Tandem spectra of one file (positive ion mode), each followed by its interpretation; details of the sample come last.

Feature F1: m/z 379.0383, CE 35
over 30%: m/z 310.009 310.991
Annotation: Reads as inorganic or metal-containing ion. This scan alone may not settle the call. tR 7.2 min.

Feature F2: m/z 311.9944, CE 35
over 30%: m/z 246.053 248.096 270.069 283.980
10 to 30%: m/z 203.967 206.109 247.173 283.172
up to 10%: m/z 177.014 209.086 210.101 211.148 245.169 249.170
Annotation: Reads as inorganic or metal-containing ion. This scan alone may not settle the call. tR 5.5 min.

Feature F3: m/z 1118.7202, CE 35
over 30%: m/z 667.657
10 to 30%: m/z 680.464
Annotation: Best ion formula, uncertain: C60H96N9O11+. This ion alone may not settle the call. tR 8.5 min.

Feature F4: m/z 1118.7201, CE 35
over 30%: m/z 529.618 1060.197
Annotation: Best ion formula, uncertain: C60H96N9O11+. This ion alone may not settle the call. Some main peaks are unassigned, so the spectrum may be mixed. tR 9.0 min.

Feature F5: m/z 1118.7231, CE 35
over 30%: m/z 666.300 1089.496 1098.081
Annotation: Best ion formula, uncertain: C60H96N9O11+. This ion alone may not settle the call. Some main peaks are unassigned, so the spectrum may be mixed. tR 8.4 min.

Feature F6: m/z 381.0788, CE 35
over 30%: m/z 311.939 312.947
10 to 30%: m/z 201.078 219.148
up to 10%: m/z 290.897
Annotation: Reads as inorganic or metal-containing ion. tR 6.6 min.

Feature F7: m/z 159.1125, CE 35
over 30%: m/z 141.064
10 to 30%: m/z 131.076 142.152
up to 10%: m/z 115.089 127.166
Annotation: The ion is C7H15N2O2+. This scan alone may not settle the call. Some main peaks are unassigned, so the spectrum may be mixed. tR 7.2 min.

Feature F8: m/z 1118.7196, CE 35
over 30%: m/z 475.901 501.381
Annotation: Best ion formula, uncertain: C60H96N9O11+. This ion alone may not settle the call. Some main peaks are unassigned, so the spectrum may be mixed. tR 7.7 min.

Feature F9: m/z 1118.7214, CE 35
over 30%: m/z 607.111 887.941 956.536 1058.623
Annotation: Best ion formula, uncertain: C60H96N9O11+. This ion alone may not settle the call. Some main peaks are unassigned, so the spectrum may be mixed. tR 7.6 min.

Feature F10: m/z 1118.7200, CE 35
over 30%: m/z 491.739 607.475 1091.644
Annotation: Best ion formula, uncertain: C60H96N9O11+. This ion alone may not settle the call. Some main peaks are unassigned, so the spectrum may be mixed. tR 7.5 min.

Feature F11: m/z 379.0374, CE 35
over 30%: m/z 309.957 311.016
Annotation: Reads as inorganic or metal-containing ion. This scan alone may not settle the call. tR 7.2 min.

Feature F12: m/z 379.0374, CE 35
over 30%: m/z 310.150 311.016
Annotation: Reads as inorganic or metal-containing ion. This scan alone may not settle the call. tR 7.3 min.

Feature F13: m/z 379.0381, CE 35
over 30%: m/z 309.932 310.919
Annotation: Reads as inorganic or metal-containing ion. This scan alone may not settle the call. tR 7.4 min.

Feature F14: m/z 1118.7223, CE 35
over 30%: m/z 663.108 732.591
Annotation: Best ion formula, uncertain: C60H96N9O11+. This ion alone may not settle the call. tR 8.5 min.

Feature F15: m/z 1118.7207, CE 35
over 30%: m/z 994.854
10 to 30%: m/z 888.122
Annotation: Best ion formula, uncertain: C60H96N9O11+. This ion alone may not settle the call. Some main peaks are unassigned, so the spectrum may be mixed. tR 7.9 min.

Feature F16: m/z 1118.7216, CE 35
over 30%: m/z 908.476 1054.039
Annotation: Best ion formula, uncertain: C60H96N9O11+. This ion alone may not settle the call. Some main peaks are unassigned, so the spectrum may be mixed. tR 7.7 min.

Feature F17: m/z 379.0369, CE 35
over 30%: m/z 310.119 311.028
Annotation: Reads as inorganic or metal-containing ion. This scan alone may not settle the call. tR 7.3 min.

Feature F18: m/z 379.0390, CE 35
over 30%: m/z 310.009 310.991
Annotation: Reads as inorganic or metal-containing ion. This scan alone may not settle the call. tR 7.1 min.

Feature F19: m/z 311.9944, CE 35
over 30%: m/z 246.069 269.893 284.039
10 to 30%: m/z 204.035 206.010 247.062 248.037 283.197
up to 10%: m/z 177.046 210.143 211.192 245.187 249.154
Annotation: Reads as inorganic or metal-containing ion. This scan alone may not settle the call. tR 6.1 min.

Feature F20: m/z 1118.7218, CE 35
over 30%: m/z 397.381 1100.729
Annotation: Best ion formula, uncertain: C60H96N9O11+. This ion alone may not settle the call. Some main peaks are unassigned, so the spectrum may be mixed. tR 7.9 min.

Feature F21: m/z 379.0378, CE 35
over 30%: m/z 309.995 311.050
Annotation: Reads as inorganic or metal-containing ion. This scan alone may not settle the call. tR 7.5 min.

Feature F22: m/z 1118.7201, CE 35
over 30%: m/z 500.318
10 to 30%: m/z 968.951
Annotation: Best ion formula, uncertain: C60H96N9O11+. This ion alone may not settle the call. tR 8.6 min.

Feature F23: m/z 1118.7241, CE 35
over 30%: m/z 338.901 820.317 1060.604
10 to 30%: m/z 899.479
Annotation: Best ion formula, uncertain: C60H96N9O11+. This ion alone may not settle the call. Some main peaks are unassigned, so the spectrum may be mixed. tR 8.7 min.

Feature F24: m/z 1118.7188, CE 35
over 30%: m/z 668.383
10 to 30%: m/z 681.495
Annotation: Best ion formula, uncertain: C60H96N9O11+. This ion alone may not settle the call. tR 8.3 min.

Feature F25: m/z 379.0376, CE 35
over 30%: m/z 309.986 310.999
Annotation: Reads as inorganic or metal-containing ion. This scan alone may not settle the call. tR 7.2 min.

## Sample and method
Organism listed for the study: Brassica oleracea var. capitata
MS platform: LTQ-FT (Thermo Fisher Scientific)
Run details: organism: Brassica oleracea var. capitata; cultivar: T-767; tissue: leaf
Dataset: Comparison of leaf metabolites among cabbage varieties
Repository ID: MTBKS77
